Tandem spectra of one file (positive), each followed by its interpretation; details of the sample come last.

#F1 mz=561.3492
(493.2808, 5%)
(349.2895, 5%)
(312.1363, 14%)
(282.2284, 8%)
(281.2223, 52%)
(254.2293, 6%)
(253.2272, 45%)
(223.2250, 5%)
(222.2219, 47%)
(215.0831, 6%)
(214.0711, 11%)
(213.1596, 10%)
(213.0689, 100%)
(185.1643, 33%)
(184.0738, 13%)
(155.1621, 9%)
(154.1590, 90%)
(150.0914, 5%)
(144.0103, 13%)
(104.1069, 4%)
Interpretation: [M+H]+ of C30H48N4O4S; a weak lead is Aeruginosamide, CCC(C)C(C(=O)NC(C(=O)N1CCCC1c1nc(C(=O)OC)cs1)C(C)C)N(CC=C(C)C)CC=C(C)C or something close to it. Class: Carboxylic acids and derivatives. Estimated probability 0.56. tR 937 s.
Peak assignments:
m/z 104.1069 C5H14NO+
m/z 150.0914 C9H12NO+
m/z 154.1590 C10H20N+
m/z 185.1643 C10H21N2O+
m/z 213.1596 C11H21N2O2+
m/z 222.2219 C15H28N+
m/z 253.2272 C15H29N2O+
m/z 281.2223 C16H29N2O2+
m/z 312.1363 C14H22N3O3S+
m/z 493.2808 C25H41N4O4S+
Structure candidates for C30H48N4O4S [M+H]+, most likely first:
0.56 Aeruginosamide, CCC(C)C(C(=O)NC(C(=O)N1CCCC1c1nc(C(=O)OC)cs1)C(C)C)N(CC=C(C)C)CC=C(C)C
0.04 COC(=O)c1csc(C2CCCN2C(=O)C(NC(=O)C(CC(C)C)N(CC=C(C)C)CC=C(C)C)C(C)C)n1 (in silico)
0.40 none of these

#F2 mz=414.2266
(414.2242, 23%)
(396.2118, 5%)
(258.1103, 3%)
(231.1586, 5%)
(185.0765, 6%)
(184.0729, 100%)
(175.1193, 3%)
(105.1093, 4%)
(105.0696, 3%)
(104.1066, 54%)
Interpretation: A weak lead: LPC 9:0;O, C17H36NO8P, [M+H]+. Estimated probability 0.85. tR 694 s.
Peak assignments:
m/z 104.1066 C5H14NO+
m/z 184.0729 C5H15NO4P+
m/z 231.1586 C12H23O4+
m/z 396.2118 C17H35NO7P+
m/z 414.2242 precursor

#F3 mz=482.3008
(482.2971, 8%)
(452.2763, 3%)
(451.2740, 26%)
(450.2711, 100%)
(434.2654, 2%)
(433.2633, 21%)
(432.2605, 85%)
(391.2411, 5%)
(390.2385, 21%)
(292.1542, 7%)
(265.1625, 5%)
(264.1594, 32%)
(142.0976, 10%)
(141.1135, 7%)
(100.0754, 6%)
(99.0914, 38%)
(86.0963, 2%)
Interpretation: Ion formula probably C23H40N5O6+. Estimated probability 0.61. tR 518 s.
Peak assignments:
m/z 99.0914 C5H11N2+
m/z 100.0754 C5H10NO+
m/z 141.1135 C6H13N4+
m/z 142.0976 C6H12N3O+
m/z 264.1594 C15H22NO3+
m/z 292.1542 C16H22NO4+
m/z 390.2385 C21H32N3O4+
m/z 432.2605 C22H34N5O4+
m/z 450.2711 C22H36N5O5+
m/z 482.2971 precursor

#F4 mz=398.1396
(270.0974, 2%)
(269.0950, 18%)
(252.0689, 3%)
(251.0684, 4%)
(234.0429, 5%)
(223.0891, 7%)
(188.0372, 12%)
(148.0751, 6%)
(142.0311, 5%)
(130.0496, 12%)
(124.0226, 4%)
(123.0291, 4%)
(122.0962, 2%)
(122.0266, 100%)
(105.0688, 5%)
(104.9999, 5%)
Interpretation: Ion C17H24N3O6S+, likely [M+H]+ of C17H23N3O6S; structure open. Class: Carboxylic acids and derivatives. Estimated probability 0.88. tR 712 s.
Peak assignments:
m/z 104.9999 C3H5O2S+
m/z 105.0688 C8H9+
m/z 122.0266 C3H8NO2S+
m/z 130.0496 C5H8NO3+
m/z 142.0311 C6H8NOS+
m/z 148.0751 C9H10NO+
m/z 188.0372 C7H10NO3S+
m/z 223.0891 C11H15N2OS+
m/z 234.0429 C8H12NO5S+
m/z 269.0950 C12H17N2O3S+
Structure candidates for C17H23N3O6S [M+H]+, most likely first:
0.16 NC(CCC(=O)NC(CSC(=O)NCCc1ccccc1)C(=O)O)C(=O)O (in silico)
0.84 none of these

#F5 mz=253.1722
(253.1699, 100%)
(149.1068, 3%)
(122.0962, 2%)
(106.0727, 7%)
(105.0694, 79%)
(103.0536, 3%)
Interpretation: Ion C17H21N2+, likely [M+H]+ of C17H20N2; structure open. Estimated probability 0.76. tR 683 s.
Peak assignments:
m/z 105.0694 C8H9+
m/z 149.1068 C9H13N2+
m/z 253.1699 precursor

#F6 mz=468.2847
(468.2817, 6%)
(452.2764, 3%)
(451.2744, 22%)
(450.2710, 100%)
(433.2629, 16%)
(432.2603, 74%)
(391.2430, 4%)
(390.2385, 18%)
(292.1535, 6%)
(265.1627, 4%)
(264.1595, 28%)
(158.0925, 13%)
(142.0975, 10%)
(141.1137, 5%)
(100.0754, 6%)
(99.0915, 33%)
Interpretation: Ion formula probably C22H38N5O6+. Estimated probability 0.66. tR 489 s.
Peak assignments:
m/z 99.0915 C5H11N2+
m/z 100.0754 C5H10NO+
m/z 141.1137 C6H13N4+
m/z 142.0975 C6H12N3O+
m/z 158.0925 C6H12N3O2+
m/z 264.1595 C15H22NO3+
m/z 292.1535 C16H22NO4+
m/z 390.2385 C21H32N3O4+
m/z 432.2603 C22H34N5O4+
m/z 450.2710 C22H36N5O5+
m/z 468.2817 precursor

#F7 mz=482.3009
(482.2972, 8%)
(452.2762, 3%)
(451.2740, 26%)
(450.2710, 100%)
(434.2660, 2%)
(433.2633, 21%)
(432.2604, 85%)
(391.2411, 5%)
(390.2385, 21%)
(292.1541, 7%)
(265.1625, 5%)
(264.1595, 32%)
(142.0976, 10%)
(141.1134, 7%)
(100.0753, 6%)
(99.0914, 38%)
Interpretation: Ion formula probably C23H40N5O6+. Estimated probability 0.61. tR 510 s.
Peak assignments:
m/z 99.0914 C5H11N2+
m/z 100.0753 C5H10NO+
m/z 141.1134 C6H13N4+
m/z 142.0976 C6H12N3O+
m/z 264.1595 C15H22NO3+
m/z 292.1541 C16H22NO4+
m/z 390.2385 C21H32N3O4+
m/z 432.2604 C22H34N5O4+
m/z 450.2710 C22H36N5O5+
m/z 482.2972 precursor

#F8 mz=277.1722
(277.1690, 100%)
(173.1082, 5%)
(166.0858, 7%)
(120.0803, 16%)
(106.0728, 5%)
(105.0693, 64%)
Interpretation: Ion formula probably C19H21N2+. Estimated probability 0.87. tR 680 s.
Peak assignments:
m/z 105.0693 C8H9+
m/z 120.0803 C8H10N+
m/z 173.1082 C11H13N2+
m/z 277.1690 precursor

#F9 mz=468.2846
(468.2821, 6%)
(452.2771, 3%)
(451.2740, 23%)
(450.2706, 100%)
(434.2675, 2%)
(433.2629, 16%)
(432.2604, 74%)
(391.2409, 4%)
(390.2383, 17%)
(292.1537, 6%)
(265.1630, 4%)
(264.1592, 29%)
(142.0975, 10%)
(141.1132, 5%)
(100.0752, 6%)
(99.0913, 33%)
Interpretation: Ion formula probably C22H38N5O6+. Estimated probability 0.66. tR 511 s.
Peak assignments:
m/z 99.0913 C5H11N2+
m/z 100.0752 C5H10NO+
m/z 141.1132 C6H13N4+
m/z 142.0975 C6H12N3O+
m/z 264.1592 C15H22NO3+
m/z 292.1537 C16H22NO4+
m/z 390.2383 C21H32N3O4+
m/z 432.2604 C22H34N5O4+
m/z 450.2706 C22H36N5O5+
m/z 468.2821 precursor

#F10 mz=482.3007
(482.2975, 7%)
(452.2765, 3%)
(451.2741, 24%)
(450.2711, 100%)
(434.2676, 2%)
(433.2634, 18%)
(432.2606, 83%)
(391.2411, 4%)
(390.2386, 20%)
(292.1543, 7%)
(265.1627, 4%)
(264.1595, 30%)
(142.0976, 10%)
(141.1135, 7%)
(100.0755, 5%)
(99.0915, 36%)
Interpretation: Ion formula probably C23H40N5O6+. Estimated probability 0.61. tR 496 s.
Peak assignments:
m/z 99.0915 C5H11N2+
m/z 100.0755 C5H10NO+
m/z 141.1135 C6H13N4+
m/z 142.0976 C6H12N3O+
m/z 264.1595 C15H22NO3+
m/z 292.1543 C16H22NO4+
m/z 390.2386 C21H32N3O4+
m/z 432.2606 C22H34N5O4+
m/z 450.2711 C22H36N5O5+
m/z 482.2975 precursor

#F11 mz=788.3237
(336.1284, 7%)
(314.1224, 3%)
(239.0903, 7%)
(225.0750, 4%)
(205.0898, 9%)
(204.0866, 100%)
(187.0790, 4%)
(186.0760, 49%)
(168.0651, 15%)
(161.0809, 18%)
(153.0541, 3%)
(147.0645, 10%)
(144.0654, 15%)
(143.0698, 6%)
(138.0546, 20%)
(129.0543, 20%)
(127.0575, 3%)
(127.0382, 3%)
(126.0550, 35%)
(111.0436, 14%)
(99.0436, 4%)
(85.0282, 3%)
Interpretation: Ion formula probably C32H54NO21+. Class: Organooxygen compounds. Estimated probability 0.81. tR 661 s.
Peak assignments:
m/z 111.0436 C6H7O2+
m/z 126.0550 C6H8NO2+
m/z 129.0543 C6H9O3+
m/z 138.0546 C7H8NO2+
m/z 143.0698 C7H11O3+
m/z 144.0654 C6H10NO3+
m/z 147.0645 C6H11O4+
m/z 161.0809 C7H13O4+
m/z 168.0651 C8H10NO3+
m/z 186.0760 C8H12NO4+
m/z 204.0866 C8H14NO5+
m/z 239.0903 C12H15O5+
m/z 336.1284 C13H22NO9+

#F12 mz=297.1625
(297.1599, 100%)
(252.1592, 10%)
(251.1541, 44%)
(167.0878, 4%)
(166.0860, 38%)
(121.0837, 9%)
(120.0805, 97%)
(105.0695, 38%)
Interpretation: Ion C18H21N2O2+, likely [M+H]+ of C18H20N2O2; structure open. Class: Carboxylic acids and derivatives. Estimated probability 0.78. tR 852 s.
Peak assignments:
m/z 105.0695 C8H9+
m/z 120.0805 C8H10N+
m/z 166.0860 C9H12NO2+
m/z 251.1541 C17H19N2+
m/z 297.1599 precursor

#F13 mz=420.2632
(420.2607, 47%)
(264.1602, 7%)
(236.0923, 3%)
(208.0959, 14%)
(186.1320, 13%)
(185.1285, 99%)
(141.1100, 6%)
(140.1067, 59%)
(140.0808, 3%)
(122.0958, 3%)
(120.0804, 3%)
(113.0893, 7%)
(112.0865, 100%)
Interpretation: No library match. Candidate ion formulas, none certain: C21H34N5O4+, score 0.10. By mass alone: 112.0865 C5H10N3+. tR 522 s.

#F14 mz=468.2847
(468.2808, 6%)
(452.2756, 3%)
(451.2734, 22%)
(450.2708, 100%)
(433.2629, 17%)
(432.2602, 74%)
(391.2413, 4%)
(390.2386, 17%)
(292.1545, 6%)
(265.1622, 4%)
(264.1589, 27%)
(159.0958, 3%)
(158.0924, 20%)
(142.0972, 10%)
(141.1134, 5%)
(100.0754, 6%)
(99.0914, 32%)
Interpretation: Ion formula probably C22H38N5O6+. Estimated probability 0.66. tR 497 s.
Peak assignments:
m/z 99.0914 C5H11N2+
m/z 100.0754 C5H10NO+
m/z 141.1134 C6H13N4+
m/z 142.0972 C6H12N3O+
m/z 158.0924 C6H12N3O2+
m/z 264.1589 C15H22NO3+
m/z 292.1545 C16H22NO4+
m/z 390.2386 C21H32N3O4+
m/z 432.2602 C22H34N5O4+
m/z 450.2708 C22H36N5O5+
m/z 468.2808 precursor

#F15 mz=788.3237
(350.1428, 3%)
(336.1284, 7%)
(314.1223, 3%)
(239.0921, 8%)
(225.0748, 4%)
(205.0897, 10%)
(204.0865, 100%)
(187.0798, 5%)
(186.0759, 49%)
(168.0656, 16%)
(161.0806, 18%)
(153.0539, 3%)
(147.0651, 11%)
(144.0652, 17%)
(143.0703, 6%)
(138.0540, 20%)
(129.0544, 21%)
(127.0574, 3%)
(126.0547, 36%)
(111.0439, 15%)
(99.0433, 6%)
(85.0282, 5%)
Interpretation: Ion formula probably C32H54NO21+. Estimated probability 0.81. tR 677 s.
Peak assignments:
m/z 85.0282 C4H5O2+
m/z 99.0433 C5H7O2+
m/z 111.0439 C6H7O2+
m/z 126.0547 C6H8NO2+
m/z 129.0544 C6H9O3+
m/z 138.0540 C7H8NO2+
m/z 143.0703 C7H11O3+
m/z 144.0652 C6H10NO3+
m/z 147.0651 C6H11O4+
m/z 161.0806 C7H13O4+
m/z 168.0656 C8H10NO3+
m/z 186.0759 C8H12NO4+
m/z 204.0865 C8H14NO5+
m/z 225.0748 C11H13O5+
m/z 239.0921 C12H15O5+
m/z 336.1284 C13H22NO9+

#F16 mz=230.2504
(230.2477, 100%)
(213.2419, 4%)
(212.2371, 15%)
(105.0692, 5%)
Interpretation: Ion C14H32NO+, likely [M+H]+ of C14H31NO; structure open. Estimated probability 0.71. tR 1057 s.
Peak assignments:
m/z 212.2371 C14H30N+
m/z 230.2477 precursor
Structure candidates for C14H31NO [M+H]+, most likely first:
0.07 12-(dimethylamino)dodecan-2-ol, CC(O)CCCCCCCCCCN(C)C
0.03 12-(dimethylamino)dodecan-6-ol, CCCCCC(O)CCCCCCN(C)C
0.90 none of these

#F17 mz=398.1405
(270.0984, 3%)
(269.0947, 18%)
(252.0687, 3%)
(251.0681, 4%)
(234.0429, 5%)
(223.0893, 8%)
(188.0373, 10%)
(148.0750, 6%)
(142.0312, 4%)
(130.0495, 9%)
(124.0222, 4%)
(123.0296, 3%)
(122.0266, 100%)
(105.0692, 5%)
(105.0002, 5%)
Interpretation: Ion C17H24N3O6S+, likely [M+H]+ of C17H23N3O6S; structure open. Class: Carboxylic acids and derivatives. Estimated probability 0.88. tR 718 s.
Peak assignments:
m/z 105.0002 C3H5O2S+
m/z 105.0692 C8H9+
m/z 122.0266 C3H8NO2S+
m/z 130.0495 C5H8NO3+
m/z 142.0312 C6H8NOS+
m/z 148.0750 C9H10NO+
m/z 188.0373 C7H10NO3S+
m/z 223.0893 C11H15N2OS+
m/z 234.0429 C8H12NO5S+
m/z 269.0947 C12H17N2O3S+
Structure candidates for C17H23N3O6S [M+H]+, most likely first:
0.16 NC(CCC(=O)NC(CSC(=O)NCCc1ccccc1)C(=O)O)C(=O)O (in silico)
0.84 none of these

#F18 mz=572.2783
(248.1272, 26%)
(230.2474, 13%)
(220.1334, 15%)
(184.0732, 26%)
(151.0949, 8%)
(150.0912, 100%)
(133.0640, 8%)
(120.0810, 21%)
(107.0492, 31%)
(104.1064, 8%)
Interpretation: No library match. No formula scored well. By mass alone: 120.0810 C8H10N+, 104.1064 C5H14NO+. Commonly read as 120.0810 (phenylalanine immonium), though other structures fit. tR 1056 s.

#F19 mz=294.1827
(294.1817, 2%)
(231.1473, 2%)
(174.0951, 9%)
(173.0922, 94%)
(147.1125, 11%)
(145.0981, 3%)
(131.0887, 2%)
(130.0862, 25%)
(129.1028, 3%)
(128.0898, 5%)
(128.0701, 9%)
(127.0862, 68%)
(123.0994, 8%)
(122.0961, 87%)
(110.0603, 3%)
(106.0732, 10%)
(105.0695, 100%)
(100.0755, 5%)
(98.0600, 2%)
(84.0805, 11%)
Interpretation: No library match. Candidate ion formulas, none certain: C15H24N3O3+, score 0.60. Assuming C15H24N3O3+: assigned ions: 173.0922 C7H13N2O3+, 147.1125 C6H15N2O2+, 130.0862 C6H12NO2+, 128.0701 C6H10NO2+, 127.0862 C6H11N2O+, 122.0961 C8H12N+, 105.0695 C8H9+, 100.0755 C5H10NO+, 84.0805 C5H10N+. tR 576 s.

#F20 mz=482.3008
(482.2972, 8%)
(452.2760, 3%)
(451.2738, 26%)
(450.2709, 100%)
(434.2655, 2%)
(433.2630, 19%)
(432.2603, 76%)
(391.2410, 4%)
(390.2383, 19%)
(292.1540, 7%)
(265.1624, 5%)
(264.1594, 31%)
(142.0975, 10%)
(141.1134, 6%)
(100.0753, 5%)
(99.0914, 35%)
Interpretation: Ion formula probably C23H40N5O6+. Estimated probability 0.61. tR 526 s.
Peak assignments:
m/z 99.0914 C5H11N2+
m/z 100.0753 C5H10NO+
m/z 141.1134 C6H13N4+
m/z 142.0975 C6H12N3O+
m/z 264.1594 C15H22NO3+
m/z 292.1540 C16H22NO4+
m/z 390.2383 C21H32N3O4+
m/z 432.2603 C22H34N5O4+
m/z 450.2709 C22H36N5O5+
m/z 482.2972 precursor

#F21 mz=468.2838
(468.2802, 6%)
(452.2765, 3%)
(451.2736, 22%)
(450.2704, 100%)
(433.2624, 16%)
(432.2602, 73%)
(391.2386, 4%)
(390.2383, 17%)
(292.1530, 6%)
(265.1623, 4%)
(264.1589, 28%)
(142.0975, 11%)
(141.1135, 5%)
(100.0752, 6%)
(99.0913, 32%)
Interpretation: Ion formula probably C22H38N5O6+. Estimated probability 0.66. tR 521 s.
Peak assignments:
m/z 99.0913 C5H11N2+
m/z 100.0752 C5H10NO+
m/z 141.1135 C6H13N4+
m/z 142.0975 C6H12N3O+
m/z 264.1589 C15H22NO3+
m/z 292.1530 C16H22NO4+
m/z 390.2383 C21H32N3O4+
m/z 432.2602 C22H34N5O4+
m/z 450.2704 C22H36N5O5+
m/z 468.2802 precursor

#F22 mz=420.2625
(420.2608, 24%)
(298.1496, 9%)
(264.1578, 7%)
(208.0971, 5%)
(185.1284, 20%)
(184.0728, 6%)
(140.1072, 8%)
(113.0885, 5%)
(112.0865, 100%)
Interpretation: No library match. No formula scored well. By mass alone: 140.1072 C8H14NO+, 112.0865 C5H10N3+. tR 587 s.

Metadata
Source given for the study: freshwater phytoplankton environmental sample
Instrument: impact
Study design: Phytoplankton and cyanopeptide profiles were studied in three hypertrophic fishponds sampled monthly from April to September. Plankton-net biomass extracts were analysed by LC-MS/MS and GNPS molecular networking.
Run details: setting: eutrophic fishpond; material: plankton net biomass from pond surface water; extract: 75% methanol in water; method: C18 reversed-phase, ESI positive, Bruker Impact HD QTOF
Data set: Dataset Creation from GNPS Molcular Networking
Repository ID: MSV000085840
